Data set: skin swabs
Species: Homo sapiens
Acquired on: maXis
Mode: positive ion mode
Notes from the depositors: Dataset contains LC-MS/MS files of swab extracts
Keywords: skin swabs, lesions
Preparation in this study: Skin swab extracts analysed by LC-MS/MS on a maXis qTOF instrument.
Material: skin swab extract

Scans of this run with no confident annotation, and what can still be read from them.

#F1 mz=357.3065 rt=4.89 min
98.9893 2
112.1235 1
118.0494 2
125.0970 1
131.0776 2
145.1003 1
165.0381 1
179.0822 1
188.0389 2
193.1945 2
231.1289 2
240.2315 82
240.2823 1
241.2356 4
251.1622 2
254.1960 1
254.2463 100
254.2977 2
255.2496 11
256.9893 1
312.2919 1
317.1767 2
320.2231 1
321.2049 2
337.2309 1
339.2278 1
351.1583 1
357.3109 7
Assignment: Likely formula C20H40N2O3 ([M+H]+, ion C20H41N2O3+). Likely class: Carboxylic acids and derivatives.
Peaks: 240.2315 = C15H30NO+ | 254.2463 = C16H32NO+ | 357.3109 = C20H41N2O3+ (precursor)

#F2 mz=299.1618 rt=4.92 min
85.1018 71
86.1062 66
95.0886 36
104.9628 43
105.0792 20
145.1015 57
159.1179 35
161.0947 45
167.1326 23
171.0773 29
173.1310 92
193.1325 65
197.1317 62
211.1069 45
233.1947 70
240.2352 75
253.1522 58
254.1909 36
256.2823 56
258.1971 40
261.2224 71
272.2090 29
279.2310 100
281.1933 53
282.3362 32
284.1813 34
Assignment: The ion is C17H24NaO3+. Another ion of the same compound would help confirm this.

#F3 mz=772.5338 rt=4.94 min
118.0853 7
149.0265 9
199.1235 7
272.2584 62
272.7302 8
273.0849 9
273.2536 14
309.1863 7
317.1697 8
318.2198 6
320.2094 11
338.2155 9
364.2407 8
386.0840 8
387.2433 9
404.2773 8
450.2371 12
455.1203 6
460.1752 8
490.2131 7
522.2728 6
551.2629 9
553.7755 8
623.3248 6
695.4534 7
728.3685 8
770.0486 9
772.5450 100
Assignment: Small ions: 118.0853 C5H12NO2+. No confident formula. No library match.
